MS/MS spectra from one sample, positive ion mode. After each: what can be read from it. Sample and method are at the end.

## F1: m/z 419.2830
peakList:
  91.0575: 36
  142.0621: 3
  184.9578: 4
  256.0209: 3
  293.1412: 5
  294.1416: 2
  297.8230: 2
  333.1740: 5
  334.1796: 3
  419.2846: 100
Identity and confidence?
Best ion formula, uncertain: C25H39O5+. A better scan would help confirm this. RT = 416 s

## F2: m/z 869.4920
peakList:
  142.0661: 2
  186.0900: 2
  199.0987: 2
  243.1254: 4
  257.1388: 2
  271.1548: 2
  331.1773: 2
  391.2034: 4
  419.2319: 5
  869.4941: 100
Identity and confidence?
Fragments with one fitting formula: 142.0661 C10H8N+. RT = 477 s

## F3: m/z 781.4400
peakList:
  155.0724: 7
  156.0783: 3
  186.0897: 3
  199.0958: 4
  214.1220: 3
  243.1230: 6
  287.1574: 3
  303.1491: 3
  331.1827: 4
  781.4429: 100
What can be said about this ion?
Unassigned. RT = 480 s

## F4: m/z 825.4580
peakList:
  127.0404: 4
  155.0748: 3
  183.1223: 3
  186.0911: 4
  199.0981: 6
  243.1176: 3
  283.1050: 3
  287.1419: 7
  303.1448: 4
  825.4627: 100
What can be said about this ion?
Fragments with one fitting formula: 127.0404 C6H7O3+. RT = 483 s

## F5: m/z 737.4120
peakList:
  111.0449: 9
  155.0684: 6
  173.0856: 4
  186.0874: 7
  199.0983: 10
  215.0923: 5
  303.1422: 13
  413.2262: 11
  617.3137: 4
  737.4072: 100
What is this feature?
Fragments with one fitting formula: 111.0449 C6H7O2+. RT = 487 s

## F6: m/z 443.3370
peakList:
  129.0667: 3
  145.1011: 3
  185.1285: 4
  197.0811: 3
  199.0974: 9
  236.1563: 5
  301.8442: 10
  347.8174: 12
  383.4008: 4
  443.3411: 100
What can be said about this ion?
Fragments with one fitting formula: 129.0667 C5H9N2O2+. RT = 501 s

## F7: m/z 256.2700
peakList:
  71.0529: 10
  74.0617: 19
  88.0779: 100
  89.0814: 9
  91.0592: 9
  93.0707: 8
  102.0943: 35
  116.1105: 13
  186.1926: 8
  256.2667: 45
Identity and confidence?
No confident match or formula. RT = 535 s

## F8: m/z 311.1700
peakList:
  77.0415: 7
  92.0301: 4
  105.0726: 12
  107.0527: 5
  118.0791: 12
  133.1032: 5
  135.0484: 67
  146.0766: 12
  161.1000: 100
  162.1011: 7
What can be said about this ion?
Candidate ion formulas, none certain: C17H27O3S+ 0.81. If C17H27O3S+: peaks explained: 161.1000 C8H17OS+, 135.0484 C5H11O2S+, 107.0527 C4H11OS+, 77.0415 C3H9S+. RT = 556 s

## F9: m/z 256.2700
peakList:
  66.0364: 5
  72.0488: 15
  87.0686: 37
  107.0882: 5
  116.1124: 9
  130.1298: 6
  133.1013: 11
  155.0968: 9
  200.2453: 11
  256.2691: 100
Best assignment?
Unassigned. RT = 556 s

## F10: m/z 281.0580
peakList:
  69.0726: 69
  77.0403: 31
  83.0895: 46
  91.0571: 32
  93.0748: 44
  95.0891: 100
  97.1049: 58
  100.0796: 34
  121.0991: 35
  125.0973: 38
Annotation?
No confident match or formula. RT = 561 s

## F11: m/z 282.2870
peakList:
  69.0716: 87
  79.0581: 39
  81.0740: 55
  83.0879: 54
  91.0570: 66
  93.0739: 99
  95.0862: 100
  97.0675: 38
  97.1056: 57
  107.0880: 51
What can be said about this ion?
Unknown. RT = 569 s

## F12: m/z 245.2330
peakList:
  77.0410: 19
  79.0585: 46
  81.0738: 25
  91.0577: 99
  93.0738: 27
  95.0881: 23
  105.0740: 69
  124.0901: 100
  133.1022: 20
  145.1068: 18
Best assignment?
No confident match or formula. RT = 586 s

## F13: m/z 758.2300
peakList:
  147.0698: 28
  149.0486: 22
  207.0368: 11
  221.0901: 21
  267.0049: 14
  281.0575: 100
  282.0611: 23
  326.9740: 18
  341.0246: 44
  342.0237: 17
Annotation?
Reads as siloxane background ion. A better scan would help confirm this. Estimated probability 0.90. RT = 594 s

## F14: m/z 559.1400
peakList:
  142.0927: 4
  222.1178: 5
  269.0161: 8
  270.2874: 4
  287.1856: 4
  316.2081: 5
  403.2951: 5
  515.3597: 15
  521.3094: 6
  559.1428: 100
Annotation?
Best ion formula, uncertain: C32H24NaO8+. A better scan would help confirm this. RT = 639 s

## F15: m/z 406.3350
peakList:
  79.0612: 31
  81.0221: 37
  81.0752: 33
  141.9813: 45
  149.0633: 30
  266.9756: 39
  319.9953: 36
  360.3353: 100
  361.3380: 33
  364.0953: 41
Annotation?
Best ion formula, uncertain: C25H44NO3+. Much of the strong signal is not assigned to this ion. RT = 661 s

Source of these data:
Source: Bacillus velezensis and Rhizoctonia solani
Mass spectrometer: Xevo G2 Q-Tof
Preparation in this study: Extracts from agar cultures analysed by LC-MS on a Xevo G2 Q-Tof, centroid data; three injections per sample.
Treatment: co-culture with R. solani
Setting: co-culture zone, pathogen side
Dataset: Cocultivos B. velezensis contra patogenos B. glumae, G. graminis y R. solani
Keywords: coculture
Repository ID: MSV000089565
